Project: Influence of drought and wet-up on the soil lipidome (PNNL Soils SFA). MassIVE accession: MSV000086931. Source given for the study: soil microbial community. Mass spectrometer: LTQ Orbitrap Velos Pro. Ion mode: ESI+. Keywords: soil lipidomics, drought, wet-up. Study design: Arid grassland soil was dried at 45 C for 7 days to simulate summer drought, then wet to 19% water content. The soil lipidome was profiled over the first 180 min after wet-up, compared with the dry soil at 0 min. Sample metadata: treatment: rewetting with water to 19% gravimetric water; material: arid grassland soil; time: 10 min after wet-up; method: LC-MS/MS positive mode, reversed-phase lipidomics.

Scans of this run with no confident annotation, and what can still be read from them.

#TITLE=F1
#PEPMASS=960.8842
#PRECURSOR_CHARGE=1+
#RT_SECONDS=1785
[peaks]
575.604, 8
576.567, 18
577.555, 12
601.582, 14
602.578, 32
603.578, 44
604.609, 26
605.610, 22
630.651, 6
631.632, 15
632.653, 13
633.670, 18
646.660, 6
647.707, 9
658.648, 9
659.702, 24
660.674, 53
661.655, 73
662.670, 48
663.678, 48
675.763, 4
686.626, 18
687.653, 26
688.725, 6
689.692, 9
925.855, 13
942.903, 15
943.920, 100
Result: Best ion formula, uncertain: C61H116NO6+. The selected precursor is its M+2 isotope peak.

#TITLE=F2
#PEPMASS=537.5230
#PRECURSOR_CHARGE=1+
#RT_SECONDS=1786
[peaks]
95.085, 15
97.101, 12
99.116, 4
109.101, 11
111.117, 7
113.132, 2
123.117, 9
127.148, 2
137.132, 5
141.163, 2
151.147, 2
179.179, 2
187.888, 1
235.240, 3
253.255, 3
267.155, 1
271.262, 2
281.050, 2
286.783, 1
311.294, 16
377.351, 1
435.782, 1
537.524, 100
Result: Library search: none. Candidate ion formulas, none certain: C35H69O3+, score 0.82. Top candidate: [M+H]+ of C35H68O3. If C35H69O3+: assigned ions: 311.294 C20H39O2+, 271.262 C17H35O2+, 235.240 C17H31+, 179.179 C13H23+, 151.147 C11H19+, 141.163 C10H21+, 137.132 C10H17+, 127.148 C9H19+, 123.117 C9H15+, 113.132 C8H17+, 111.117 C8H15+, 109.101 C8H13+, 99.116 C7H15+, 97.101 C7H13+, 95.085 C7H11+.

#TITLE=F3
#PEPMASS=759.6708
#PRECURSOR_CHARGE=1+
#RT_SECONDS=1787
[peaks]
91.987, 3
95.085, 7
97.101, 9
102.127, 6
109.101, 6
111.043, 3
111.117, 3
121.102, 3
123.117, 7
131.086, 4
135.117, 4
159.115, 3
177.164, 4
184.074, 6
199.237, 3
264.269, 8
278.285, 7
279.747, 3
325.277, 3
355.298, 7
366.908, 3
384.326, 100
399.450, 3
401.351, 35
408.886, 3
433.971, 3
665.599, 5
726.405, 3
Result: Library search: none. No confident formula. Small ions: 123.117 C9H15+, 109.101 C8H13+, 102.127 C6H16N+, 97.101 C7H13+, 95.085 C7H11+.

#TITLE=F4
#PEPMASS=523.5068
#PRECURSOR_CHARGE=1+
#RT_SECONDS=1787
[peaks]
94.083, 3
95.085, 20 [C7H11+]
97.101, 14 [C7H13+]
99.116, 8 [C7H15+]
109.101, 17 [C8H13+]
111.116, 7 [C8H15+]
112.857, 2
113.132, 5 [C8H17+]
123.116, 11 [C9H15+]
137.131, 7 [C10H17+]
239.236, 13 [C16H31O+]
257.246, 4 [C16H33O2+]
280.052, 3
297.277, 10 [C19H37O2+]
367.068, 3
496.490, 3
523.509, 100 [C34H67O3+ precursor]
Result: Best ion formula, uncertain: C34H67O3+. This scan alone may not settle the call. (p = 0.78)

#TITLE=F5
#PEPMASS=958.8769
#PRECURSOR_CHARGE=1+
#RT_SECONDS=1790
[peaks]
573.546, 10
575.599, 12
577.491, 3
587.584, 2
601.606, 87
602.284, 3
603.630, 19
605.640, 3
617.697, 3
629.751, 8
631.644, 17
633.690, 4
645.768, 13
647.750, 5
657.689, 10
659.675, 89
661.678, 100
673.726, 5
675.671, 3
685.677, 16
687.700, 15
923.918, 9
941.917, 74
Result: Ion formula C61H116NO6+; adduct and structure open. This scan alone may not settle the call.

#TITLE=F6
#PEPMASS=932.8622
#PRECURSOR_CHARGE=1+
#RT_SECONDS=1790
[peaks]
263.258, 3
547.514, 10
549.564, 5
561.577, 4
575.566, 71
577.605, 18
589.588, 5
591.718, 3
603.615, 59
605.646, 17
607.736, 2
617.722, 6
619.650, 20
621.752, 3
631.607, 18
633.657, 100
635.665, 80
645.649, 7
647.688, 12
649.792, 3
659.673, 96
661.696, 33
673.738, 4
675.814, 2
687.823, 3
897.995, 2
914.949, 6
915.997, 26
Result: Best ion formula, uncertain: C59H114NO6+.

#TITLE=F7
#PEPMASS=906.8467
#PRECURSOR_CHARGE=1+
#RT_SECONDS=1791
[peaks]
283.196, 3
311.389, 5
521.462, 7
535.611, 3
549.540, 28
551.513, 5
563.563, 5
565.592, 3
577.577, 56
579.606, 6 [C39H79O2+]
591.687, 9
593.622, 10 [C40H81O2+]
605.645, 100
607.602, 80 [C40H79O3+]
619.658, 9
621.649, 13
633.636, 75
634.315, 3
635.649, 36
647.642, 9
649.657, 4
661.740, 12
663.782, 2
888.773, 12
889.899, 16
Result: Best ion formula, uncertain: C57H112NO6+. Likely class: Glycerolipids. (p = 0.87)

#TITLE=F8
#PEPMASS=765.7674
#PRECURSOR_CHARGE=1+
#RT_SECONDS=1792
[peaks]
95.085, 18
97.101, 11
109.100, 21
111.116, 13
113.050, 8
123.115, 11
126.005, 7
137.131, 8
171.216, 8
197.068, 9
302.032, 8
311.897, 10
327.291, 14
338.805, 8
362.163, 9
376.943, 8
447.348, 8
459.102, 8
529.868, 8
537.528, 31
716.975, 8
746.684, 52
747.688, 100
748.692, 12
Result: Best ion formula, uncertain: C50H101O4+. This scan alone may not settle the call.
